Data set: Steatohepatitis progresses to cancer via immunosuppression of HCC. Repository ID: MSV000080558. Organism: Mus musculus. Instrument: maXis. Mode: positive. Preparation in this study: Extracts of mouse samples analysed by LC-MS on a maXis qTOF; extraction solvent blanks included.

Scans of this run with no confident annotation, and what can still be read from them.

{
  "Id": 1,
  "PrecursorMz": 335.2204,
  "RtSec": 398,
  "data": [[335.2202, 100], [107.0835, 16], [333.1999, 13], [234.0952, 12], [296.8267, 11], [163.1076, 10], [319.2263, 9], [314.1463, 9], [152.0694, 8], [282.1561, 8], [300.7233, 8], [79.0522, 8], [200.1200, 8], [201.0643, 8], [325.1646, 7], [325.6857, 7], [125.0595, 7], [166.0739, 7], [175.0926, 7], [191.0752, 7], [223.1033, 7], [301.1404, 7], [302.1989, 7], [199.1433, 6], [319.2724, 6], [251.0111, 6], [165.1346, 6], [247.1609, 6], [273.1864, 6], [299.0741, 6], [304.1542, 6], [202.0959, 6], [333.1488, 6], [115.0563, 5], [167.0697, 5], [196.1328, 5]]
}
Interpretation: Best ion formula, uncertain: C20H31O4+. This scan alone may not settle the call.

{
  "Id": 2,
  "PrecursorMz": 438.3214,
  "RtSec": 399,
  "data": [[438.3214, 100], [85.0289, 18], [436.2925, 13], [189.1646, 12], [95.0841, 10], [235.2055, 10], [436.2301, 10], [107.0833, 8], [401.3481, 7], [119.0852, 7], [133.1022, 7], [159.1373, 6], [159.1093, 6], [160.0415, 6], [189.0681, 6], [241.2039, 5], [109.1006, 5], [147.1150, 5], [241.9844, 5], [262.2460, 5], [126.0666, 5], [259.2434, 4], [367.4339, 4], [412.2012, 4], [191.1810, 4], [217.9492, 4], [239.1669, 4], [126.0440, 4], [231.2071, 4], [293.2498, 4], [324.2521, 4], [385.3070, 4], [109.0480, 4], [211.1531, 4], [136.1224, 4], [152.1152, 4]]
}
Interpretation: Peaks explained: 235.2055 C16H27O+, 189.1646 C14H21+, 133.1022 C10H13+, 119.0852 C9H11+, 95.0841 C7H11+, 85.0289 C4H5O2+. Best ion formula, uncertain: C25H44NO5+. Estimated probability 0.60.

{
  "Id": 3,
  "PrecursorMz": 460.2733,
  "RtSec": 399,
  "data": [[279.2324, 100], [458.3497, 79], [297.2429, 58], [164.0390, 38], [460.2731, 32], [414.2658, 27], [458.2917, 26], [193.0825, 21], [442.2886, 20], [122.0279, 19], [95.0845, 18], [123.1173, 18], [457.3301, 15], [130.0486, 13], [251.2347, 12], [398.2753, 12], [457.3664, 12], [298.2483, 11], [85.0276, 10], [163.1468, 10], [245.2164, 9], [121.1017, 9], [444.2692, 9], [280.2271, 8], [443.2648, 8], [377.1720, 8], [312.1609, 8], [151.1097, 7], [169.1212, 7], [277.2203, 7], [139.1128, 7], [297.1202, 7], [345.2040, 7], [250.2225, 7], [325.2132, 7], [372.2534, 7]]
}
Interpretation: Neutral losses: CH2O2 to 414.2658. Fragment formulas: 414.2658 C22H40NO4S+, 297.2429 C18H33O3+, 279.2324 C18H31O2+, 164.0390 C5H10NO3S+, 122.0279 C3H8NO2S+, 95.0845 C7H11+. Best ion formula, uncertain: C23H42NO6S+. Estimated probability 0.60.

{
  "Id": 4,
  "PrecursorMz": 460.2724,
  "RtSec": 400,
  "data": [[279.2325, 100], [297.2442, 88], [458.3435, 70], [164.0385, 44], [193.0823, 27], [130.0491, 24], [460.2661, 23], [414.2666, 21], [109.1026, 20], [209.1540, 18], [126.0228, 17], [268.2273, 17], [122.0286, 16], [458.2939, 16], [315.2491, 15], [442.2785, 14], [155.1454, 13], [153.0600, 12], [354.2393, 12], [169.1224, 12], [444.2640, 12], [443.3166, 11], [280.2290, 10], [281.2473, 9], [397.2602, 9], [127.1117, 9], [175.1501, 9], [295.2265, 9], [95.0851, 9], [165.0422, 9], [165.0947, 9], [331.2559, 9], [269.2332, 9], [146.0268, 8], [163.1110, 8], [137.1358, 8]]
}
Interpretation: Neutral losses: CH2O2 to 414.2666. Fragments: 414.2666 C22H40NO4S+, 297.2442 C18H33O3+, 279.2325 C18H31O2+, 164.0385 C5H10NO3S+, 130.0491 C5H8NO3+, 109.1026 C8H13+. Best ion formula, uncertain: C23H42NO6S+. Estimated probability 0.83.

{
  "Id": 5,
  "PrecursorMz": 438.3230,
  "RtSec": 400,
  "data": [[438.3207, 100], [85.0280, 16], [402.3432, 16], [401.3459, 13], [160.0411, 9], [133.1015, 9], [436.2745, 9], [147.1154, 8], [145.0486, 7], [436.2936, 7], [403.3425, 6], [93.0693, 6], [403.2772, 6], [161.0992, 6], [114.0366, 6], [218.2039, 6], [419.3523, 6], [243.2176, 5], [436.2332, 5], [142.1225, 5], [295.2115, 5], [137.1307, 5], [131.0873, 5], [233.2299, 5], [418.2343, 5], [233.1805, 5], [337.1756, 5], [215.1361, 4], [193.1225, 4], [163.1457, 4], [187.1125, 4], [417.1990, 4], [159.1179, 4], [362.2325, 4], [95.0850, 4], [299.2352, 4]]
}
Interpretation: Best ion formula, uncertain: C25H44NO5+. This scan alone may not settle the call.

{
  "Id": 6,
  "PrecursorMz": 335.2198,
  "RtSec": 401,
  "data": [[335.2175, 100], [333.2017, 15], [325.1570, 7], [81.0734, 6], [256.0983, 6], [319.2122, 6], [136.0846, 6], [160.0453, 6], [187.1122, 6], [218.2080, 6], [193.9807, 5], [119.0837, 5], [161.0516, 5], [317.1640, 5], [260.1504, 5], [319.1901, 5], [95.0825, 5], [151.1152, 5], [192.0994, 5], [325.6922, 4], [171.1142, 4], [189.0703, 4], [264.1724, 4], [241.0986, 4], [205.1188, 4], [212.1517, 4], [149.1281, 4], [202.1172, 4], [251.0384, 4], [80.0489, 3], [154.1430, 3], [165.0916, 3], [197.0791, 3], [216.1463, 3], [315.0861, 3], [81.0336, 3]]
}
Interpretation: Best ion formula, uncertain: C20H31O4+. This scan alone may not settle the call.

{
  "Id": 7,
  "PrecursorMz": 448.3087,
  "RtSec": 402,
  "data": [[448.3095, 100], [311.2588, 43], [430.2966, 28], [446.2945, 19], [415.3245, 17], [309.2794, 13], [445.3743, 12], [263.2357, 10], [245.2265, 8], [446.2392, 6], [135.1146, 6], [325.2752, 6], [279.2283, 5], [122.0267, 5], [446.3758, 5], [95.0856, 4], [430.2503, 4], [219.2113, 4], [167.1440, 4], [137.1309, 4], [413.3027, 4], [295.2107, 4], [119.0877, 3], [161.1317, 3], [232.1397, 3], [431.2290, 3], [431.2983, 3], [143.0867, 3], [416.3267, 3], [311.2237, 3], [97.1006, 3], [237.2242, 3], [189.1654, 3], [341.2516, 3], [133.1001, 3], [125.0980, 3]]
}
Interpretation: Neutral losses: H2O to 430.2966, C8H13NO5 to 245.2265. C23H46NO5S+; most likely C23H45NO5S as [M+H]+. No structure assigned. This scan alone may not settle the call. Estimated probability 0.70.

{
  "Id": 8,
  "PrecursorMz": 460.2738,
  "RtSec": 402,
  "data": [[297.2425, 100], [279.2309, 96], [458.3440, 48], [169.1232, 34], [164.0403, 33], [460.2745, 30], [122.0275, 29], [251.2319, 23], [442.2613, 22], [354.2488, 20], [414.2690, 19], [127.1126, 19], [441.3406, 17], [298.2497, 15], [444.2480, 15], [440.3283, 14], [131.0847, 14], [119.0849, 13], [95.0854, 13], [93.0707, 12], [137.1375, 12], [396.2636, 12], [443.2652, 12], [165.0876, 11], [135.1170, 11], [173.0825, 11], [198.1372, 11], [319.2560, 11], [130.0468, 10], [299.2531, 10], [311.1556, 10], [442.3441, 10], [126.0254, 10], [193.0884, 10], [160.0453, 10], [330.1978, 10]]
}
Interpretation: Neutral losses: H2O to 442.2613, CH2O2 to 414.2690. Fragment formulas: 442.2613 C23H40NO5S+, 354.2488 C20H36NO2S+, 297.2425 C18H33O3+, 279.2309 C18H31O2+, 169.1232 C10H17O2+, 122.0275 C3H8NO2S+. Best ion formula, uncertain: C23H42NO6S+. Estimated probability 0.79.

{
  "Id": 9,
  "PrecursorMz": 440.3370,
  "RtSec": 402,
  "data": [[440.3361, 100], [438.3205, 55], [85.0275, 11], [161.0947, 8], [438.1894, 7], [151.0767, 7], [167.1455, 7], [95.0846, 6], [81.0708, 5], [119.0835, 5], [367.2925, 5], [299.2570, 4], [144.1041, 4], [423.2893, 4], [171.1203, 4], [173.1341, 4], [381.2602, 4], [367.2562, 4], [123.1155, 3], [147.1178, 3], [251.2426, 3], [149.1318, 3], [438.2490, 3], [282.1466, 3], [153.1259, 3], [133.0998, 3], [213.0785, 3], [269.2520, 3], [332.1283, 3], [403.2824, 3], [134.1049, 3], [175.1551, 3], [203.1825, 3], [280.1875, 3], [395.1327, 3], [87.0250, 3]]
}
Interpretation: Best ion formula, uncertain: C25H46NO5+. This scan alone may not settle the call.

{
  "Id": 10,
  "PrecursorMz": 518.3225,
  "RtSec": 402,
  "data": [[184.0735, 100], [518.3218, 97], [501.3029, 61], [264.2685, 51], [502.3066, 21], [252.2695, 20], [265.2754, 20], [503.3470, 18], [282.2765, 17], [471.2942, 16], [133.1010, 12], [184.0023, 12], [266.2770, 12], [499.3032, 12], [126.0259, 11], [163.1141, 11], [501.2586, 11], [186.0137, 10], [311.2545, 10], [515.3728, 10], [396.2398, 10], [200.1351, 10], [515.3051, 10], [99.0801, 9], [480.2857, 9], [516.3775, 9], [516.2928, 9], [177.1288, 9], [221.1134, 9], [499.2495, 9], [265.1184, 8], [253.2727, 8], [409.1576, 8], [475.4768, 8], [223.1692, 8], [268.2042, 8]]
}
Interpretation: Tentatively the lipid LPC 18:3 (C26H48NO7P, [M+H]+). This scan alone may not settle the call. Estimated probability 0.50.

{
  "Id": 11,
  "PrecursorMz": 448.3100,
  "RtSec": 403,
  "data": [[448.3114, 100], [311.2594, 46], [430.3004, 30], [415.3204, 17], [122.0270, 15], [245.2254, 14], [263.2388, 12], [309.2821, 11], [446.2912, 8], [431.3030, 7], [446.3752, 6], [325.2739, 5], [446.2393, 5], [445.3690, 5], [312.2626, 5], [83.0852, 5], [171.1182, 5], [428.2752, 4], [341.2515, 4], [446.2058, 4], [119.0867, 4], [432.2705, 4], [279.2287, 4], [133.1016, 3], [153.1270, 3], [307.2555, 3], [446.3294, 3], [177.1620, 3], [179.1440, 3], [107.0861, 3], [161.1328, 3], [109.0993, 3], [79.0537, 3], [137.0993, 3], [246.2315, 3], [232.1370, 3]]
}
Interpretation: Neutral losses: H2O to 430.3004. C23H46NO5S+; most likely C23H45NO5S as [M+H]+. No structure assigned. This scan alone may not settle the call. Estimated probability 0.70.

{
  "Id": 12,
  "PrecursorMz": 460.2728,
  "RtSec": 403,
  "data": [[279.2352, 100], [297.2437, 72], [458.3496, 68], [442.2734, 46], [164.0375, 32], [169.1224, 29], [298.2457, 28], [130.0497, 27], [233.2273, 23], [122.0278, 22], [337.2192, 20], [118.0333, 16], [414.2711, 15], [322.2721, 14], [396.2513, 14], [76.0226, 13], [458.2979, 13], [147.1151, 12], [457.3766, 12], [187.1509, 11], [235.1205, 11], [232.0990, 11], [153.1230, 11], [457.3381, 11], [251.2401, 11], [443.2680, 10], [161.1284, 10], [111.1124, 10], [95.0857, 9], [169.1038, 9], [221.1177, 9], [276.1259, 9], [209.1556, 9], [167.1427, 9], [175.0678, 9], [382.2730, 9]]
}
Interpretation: Main product ions: 297.2437 C18H33O3+, 164.0375 C5H10NO3S+. Best ion formula, uncertain: C23H42NO6S+. Estimated probability 0.82.

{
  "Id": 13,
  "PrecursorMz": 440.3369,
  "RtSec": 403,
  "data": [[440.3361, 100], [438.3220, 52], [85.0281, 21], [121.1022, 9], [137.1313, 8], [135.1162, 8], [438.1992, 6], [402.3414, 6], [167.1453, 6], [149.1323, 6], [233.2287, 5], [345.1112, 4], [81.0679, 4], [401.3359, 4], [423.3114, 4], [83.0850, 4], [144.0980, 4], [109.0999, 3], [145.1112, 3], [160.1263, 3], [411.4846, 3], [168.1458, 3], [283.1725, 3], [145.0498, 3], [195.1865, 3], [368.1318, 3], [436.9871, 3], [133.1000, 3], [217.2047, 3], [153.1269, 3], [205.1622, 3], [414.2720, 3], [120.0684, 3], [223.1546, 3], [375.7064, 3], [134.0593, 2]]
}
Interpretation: Best ion formula, uncertain: C25H46NO5+.

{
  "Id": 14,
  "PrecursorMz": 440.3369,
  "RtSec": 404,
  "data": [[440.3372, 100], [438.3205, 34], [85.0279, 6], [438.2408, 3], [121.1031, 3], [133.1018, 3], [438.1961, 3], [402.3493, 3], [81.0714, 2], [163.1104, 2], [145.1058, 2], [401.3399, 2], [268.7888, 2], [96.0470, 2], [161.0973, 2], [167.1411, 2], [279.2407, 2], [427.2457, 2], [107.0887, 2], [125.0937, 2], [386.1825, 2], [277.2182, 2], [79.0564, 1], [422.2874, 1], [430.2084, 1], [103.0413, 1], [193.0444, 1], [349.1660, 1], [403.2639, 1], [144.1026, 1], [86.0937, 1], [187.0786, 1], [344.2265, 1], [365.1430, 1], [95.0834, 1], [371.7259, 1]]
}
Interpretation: Peaks explained: 163.1104 C11H15O+, 133.1018 C10H13+, 85.0279 C4H5O2+, 81.0714 C6H9+. Best ion formula, uncertain: C25H46NO5+.

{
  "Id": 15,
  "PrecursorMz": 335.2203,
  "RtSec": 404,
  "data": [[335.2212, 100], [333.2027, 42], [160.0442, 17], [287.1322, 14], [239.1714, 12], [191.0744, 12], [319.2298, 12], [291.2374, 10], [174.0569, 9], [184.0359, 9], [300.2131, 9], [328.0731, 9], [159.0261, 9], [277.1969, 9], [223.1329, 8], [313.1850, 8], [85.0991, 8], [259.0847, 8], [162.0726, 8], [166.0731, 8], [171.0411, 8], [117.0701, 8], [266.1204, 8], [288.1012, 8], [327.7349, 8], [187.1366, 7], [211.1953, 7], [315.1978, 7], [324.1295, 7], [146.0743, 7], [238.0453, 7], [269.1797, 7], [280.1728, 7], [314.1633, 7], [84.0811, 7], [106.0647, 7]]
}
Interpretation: By mass alone: 117.0701 C9H9+, 84.0811 C5H10N+. Possible markers: 84.0811 (lysine or pipecolate immonium). Formula: undetermined. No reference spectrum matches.
